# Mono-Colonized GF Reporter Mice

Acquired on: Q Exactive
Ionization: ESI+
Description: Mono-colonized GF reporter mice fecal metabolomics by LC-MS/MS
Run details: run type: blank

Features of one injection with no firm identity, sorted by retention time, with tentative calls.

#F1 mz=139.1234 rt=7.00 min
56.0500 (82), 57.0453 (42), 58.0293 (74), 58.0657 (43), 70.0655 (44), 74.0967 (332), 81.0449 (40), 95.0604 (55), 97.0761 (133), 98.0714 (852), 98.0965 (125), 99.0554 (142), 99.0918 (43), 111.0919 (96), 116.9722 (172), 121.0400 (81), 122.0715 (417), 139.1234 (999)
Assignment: Tentative composition C8H15N2+. This spectrum alone may not be enough to confirm it.

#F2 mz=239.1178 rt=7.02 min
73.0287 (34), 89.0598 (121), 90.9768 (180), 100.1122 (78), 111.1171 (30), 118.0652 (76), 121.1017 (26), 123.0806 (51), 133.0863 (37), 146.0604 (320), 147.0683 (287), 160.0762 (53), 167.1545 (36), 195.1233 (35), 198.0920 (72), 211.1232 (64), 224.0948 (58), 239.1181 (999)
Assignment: Likely formula C15H14N2O ([M+H]+, ion C15H15N2O+). This scan alone may not settle the call. (p = 0.86).
Peaks:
239.1181 = C15H15N2O+ (precursor)
224.0948 = C14H12N2O+•
211.1232 = C14H15N2+
198.0920 = C13H12NO+
160.0762 = C10H10NO+
147.0683 = C9H9NO+•
146.0604 = C9H8NO+
123.0806 = C8H11O+
118.0652 = C8H8N+
Possible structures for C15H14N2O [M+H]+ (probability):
9% 1-methyl-3-(pyridin-4-ylmethyl)-3H-indol-2-one, CN1C(=O)C(Cc2ccncc2)c2ccccc21
3% 1-methyl-3-(pyridin-3-ylmethyl)-3H-indol-2-one, CN1C(=O)C(Cc2cccnc2)c2ccccc21
88% other

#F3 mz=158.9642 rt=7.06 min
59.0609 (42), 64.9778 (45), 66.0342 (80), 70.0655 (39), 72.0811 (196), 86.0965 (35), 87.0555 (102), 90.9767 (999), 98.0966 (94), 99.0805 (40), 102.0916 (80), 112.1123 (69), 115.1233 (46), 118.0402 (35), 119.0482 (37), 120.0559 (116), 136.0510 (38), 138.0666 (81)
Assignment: Unassigned.

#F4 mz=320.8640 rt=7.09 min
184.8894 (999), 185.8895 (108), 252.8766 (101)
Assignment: Reads as inorganic or metal-containing ion. (p = 0.80)

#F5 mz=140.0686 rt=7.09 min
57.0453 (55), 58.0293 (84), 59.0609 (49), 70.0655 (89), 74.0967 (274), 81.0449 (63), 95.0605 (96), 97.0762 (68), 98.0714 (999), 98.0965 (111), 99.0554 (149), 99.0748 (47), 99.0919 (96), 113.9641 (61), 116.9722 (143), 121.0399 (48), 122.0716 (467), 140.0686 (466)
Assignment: Fragments with one fitting formula: 99.0554 C4H7N2O+, 98.0714 C4H8N3+, 95.0605 C5H7N2+, 81.0449 C4H5N2+, 70.0655 C4H8N+, 58.0293 C2H4NO+.

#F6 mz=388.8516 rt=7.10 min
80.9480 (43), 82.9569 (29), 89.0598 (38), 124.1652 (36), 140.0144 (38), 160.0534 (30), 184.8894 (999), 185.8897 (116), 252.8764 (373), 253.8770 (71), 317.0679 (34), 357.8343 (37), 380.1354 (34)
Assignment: Reads as inorganic or metal-containing ion. (p = 0.80)

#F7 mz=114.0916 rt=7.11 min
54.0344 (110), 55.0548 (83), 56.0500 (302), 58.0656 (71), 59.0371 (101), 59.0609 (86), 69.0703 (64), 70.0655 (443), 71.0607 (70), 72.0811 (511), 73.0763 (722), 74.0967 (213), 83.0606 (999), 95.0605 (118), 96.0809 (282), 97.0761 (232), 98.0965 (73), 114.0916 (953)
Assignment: Likely formula C6H11NO ([M+H]+, ion C6H12NO+).

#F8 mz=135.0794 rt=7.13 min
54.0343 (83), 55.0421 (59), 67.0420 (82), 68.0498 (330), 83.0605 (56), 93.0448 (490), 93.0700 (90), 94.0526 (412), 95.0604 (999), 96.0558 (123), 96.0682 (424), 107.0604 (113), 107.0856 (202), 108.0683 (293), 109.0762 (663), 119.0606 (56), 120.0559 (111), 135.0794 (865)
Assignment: Precursor loses HCN to 108.0683, CO to 107.0856. Fragments with one fitting formula: 120.0559 C6H6N3+, 119.0606 C7H7N2+, 107.0856 C8H11+, 107.0604 C6H7N2+, 96.0558 C4H6N3+, 95.0604 C5H7N2+, 93.0700 C7H9+, 93.0448 C5H5N2+, 68.0498 C4H6N+.

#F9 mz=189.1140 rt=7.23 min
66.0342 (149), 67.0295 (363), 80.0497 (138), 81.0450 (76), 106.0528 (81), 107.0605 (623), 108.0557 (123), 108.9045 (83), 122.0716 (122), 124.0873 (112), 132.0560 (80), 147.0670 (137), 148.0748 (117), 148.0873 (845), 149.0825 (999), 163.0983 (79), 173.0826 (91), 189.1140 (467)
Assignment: Tentative composition C10H13N4+. (p = 0.69).
Peaks:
189.1140 = C10H13N4+ (precursor)
173.0826 = C9H9N4+
163.0983 = C8H11N4+
149.0825 = C7H9N4+
148.0873 = C8H10N3+
148.0748 = C7H8N4+•
147.0670 = C7H7N4+
132.0560 = C7H6N3+
124.0873 = C6H10N3+
122.0716 = C6H8N3+
108.0557 = C5H6N3+
107.0605 = C6H7N2+
81.0450 = C4H5N2+
80.0497 = C5H6N+
67.0295 = C3H3N2+
66.0342 = C4H4N+

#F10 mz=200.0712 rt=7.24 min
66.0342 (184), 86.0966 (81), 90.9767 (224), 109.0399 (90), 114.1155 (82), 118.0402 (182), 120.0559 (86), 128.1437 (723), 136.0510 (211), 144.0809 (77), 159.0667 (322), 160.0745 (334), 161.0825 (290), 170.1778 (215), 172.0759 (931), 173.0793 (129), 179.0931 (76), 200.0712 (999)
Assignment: Precursor loses CO to 172.0759. Fragments with one fitting formula: 159.0667 C8H7N4+, 144.0809 C10H10N+, 120.0559 C6H6N3+, 66.0342 C4H4N+.

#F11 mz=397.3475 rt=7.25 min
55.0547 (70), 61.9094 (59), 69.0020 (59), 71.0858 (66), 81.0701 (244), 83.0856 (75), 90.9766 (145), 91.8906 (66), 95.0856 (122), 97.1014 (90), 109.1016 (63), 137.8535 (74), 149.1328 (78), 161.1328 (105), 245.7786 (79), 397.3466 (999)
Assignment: Tentative composition C28H45O+. (p = 0.76).
Peaks:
397.3466 = C28H45O+ (precursor)
161.1328 = C12H17+
149.1328 = C11H17+
109.1016 = C8H13+
97.1014 = C7H13+
95.0856 = C7H11+
83.0856 = C6H11+
81.0701 = C6H9+
71.0858 = C5H11+
55.0547 = C4H7+
Possible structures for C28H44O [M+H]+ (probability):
17% Ergosta-7,22-dien-3-one, CC(C)C(C)C=CC(C)C1CCC2C3=CCC4CC(=O)CCC4(C)C3CCC21C
10% CC(C)C(C)C=CC(C)C1CCC2C3CC(=O)C4CC=CCC4(C)C3CCC12C
9% CC(C)C(C)C=CC(C)C1CCC2C3CC(=O)C45CC4CCC5(C)C3CCC12C
8% CC(C)C(C)C=CC(C)C1CCC2C3CCC4CC=CCC4(C)C3C(=O)CC12C
7% CCCC(C)C=CC(C)C1CCC2C3CC(=O)C45CC4CCC5(C)C3CCC12C
49% other

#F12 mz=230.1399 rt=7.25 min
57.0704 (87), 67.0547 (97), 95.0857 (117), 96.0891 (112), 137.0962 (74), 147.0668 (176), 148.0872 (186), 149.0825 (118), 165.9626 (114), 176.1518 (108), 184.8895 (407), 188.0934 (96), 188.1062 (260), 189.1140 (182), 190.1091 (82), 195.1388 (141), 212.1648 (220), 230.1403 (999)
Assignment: Tentative composition C12H16N5+. This ion alone may not settle the call.

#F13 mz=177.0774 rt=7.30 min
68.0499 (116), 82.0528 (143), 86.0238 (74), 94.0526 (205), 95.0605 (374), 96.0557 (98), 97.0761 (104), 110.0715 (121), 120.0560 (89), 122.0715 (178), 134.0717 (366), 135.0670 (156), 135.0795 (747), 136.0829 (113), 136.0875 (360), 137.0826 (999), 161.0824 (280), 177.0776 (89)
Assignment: Tentative composition C8H9N4O+. (p = 0.85).
Peaks:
177.0776 = C8H9N4O+ (precursor)
135.0795 = C7H9N3+•
135.0670 = C6H7N4+
134.0717 = C7H8N3+
122.0715 = C6H8N3+
120.0560 = C6H6N3+
110.0715 = C5H8N3+
96.0557 = C4H6N3+
95.0605 = C5H7N2+
94.0526 = C5H6N2+•
68.0499 = C4H6N+

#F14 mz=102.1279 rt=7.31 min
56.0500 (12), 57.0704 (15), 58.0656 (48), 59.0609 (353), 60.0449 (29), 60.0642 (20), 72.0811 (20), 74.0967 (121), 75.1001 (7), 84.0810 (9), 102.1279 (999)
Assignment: The ion is C6H16N+.

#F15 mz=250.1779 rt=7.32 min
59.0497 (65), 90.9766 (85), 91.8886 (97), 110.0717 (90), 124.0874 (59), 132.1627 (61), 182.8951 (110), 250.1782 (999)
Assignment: Tentative composition C13H25NNaO2+. This ion alone may not settle the call.

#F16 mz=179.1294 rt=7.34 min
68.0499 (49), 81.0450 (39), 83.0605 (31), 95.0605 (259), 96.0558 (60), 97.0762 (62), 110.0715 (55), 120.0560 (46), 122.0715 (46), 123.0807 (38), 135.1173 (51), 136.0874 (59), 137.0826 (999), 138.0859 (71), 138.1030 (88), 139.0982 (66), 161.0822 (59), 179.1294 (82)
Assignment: Likely formula C9H14N4 ([M+H]+, ion C9H15N4+). (p = 0.71).
Peaks:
179.1294 = C9H15N4+ (precursor)
139.0982 = C6H11N4+
138.1030 = C7H12N3+
137.0826 = C6H9N4+
136.0874 = C7H10N3+
122.0715 = C6H8N3+
120.0560 = C6H6N3+
110.0715 = C5H8N3+
97.0762 = C5H9N2+
96.0558 = C4H6N3+
95.0605 = C5H7N2+
68.0499 = C4H6N+

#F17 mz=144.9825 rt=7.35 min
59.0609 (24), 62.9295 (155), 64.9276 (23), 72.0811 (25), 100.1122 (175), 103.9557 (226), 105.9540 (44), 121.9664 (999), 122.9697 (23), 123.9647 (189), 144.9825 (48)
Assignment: Reads as inorganic or metal-containing ion. (p = 0.80)

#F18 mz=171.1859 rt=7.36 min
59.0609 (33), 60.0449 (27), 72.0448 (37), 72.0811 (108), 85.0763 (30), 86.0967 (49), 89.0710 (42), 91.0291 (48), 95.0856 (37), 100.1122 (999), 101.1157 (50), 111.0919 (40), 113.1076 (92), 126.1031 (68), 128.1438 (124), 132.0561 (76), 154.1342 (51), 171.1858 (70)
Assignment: Likely formula C10H22N2 ([M+H]+, ion C10H23N2+). (p = 0.78).
Peaks:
171.1858 = C10H23N2+ (precursor)
128.1438 = C8H18N+
113.1076 = C6H13N2+
100.1122 = C6H14N+
86.0967 = C5H12N+
72.0811 = C4H10N+

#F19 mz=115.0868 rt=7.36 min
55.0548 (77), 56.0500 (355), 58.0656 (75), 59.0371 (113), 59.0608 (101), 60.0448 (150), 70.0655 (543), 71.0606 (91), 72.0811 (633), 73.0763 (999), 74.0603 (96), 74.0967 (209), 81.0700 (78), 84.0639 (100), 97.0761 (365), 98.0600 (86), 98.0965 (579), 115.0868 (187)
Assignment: Likely formula C5H10N2O ([M+H]+, ion C5H11N2O+). (p = 0.90).
Peaks:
115.0868 = C5H11N2O+ (precursor)
98.0600 = C5H8NO+
97.0761 = C5H9N2+
74.0603 = C3H8NO+
73.0763 = C3H9N2+
72.0811 = C4H10N+
71.0606 = C3H7N2+
70.0655 = C4H8N+
60.0448 = C2H6NO+
59.0608 = C2H7N2+
58.0656 = C3H8N+
56.0500 = C3H6N+
55.0548 = C4H7+

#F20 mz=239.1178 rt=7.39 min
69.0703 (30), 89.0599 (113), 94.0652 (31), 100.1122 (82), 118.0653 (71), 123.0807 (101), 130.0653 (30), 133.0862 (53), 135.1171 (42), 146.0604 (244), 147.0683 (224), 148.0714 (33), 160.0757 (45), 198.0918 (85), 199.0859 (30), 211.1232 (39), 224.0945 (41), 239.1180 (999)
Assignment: The ion is C15H15N2O+. This scan alone may not settle the call. (p = 0.98).
Peaks:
239.1180 = C15H15N2O+ (precursor)
224.0945 = C14H12N2O+•
211.1232 = C14H15N2+
198.0918 = C13H12NO+
160.0757 = C10H10NO+
147.0683 = C9H9NO+•
146.0604 = C9H8NO+
130.0653 = C9H8N+
123.0807 = C8H11O+
118.0653 = C8H8N+
94.0652 = C6H8N+
69.0703 = C5H9+

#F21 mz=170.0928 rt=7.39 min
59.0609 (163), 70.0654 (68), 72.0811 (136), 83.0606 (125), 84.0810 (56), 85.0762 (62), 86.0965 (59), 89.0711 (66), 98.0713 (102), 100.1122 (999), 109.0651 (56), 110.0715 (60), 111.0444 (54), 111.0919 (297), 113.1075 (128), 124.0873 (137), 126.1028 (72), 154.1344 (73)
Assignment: Likely formula C7H11N3O2 ([M+H]+, ion C7H12N3O2+). Some main peaks are unassigned, so the spectrum may be mixed.

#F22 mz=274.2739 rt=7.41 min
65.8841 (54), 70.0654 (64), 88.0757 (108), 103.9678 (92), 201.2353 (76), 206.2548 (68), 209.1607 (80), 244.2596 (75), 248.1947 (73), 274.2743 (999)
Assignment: The ion is C16H36NO2+.

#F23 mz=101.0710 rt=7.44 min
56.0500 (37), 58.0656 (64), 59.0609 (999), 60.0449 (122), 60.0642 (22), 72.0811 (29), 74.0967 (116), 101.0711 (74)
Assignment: Likely formula C4H8N2O ([M+H]+, ion C4H9N2O+). (p = 0.80).
Peaks:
101.0711 = C4H9N2O+ (precursor)
60.0449 = C2H6NO+
59.0609 = C2H7N2+
58.0656 = C3H8N+

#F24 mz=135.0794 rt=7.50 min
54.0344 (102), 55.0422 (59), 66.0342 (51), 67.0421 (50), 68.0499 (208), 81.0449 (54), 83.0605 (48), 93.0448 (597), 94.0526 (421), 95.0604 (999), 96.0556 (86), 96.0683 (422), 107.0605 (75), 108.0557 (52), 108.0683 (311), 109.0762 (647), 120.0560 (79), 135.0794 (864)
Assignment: Precursor loses HCN to 108.0683. Fragments with one fitting formula: 120.0560 C6H6N3+, 108.0557 C5H6N3+, 107.0605 C6H7N2+, 96.0556 C4H6N3+, 95.0604 C5H7N2+, 93.0448 C5H5N2+, 81.0449 C4H5N2+, 68.0499 C4H6N+, 66.0342 C4H4N+.

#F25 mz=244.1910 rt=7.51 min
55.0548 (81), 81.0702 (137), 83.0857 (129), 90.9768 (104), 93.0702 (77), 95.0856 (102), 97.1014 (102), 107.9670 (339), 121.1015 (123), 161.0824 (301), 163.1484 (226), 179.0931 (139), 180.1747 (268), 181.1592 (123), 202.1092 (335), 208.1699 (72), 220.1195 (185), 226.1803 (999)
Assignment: Likely formula C13H25NO3 ([M+H]+, ion C13H26NO3+). (p = 0.85).
Peaks:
226.1803 = C13H24NO2+
208.1699 = C13H22NO+
181.1592 = C12H21O+
180.1747 = C12H22N+
163.1484 = C12H19+
121.1015 = C9H13+
97.1014 = C7H13+
95.0856 = C7H11+
93.0702 = C7H9+
83.0857 = C6H11+
81.0702 = C6H9+
55.0548 = C4H7+
Possible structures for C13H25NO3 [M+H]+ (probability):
13% 13-amino-13-oxotridecanoic acid, NC(=O)CCCCCCCCCCCC(=O)O (in silico)
3% 12-formamidododecanoic acid, O=CNCCCCCCCCCCCC(=O)O
84% other
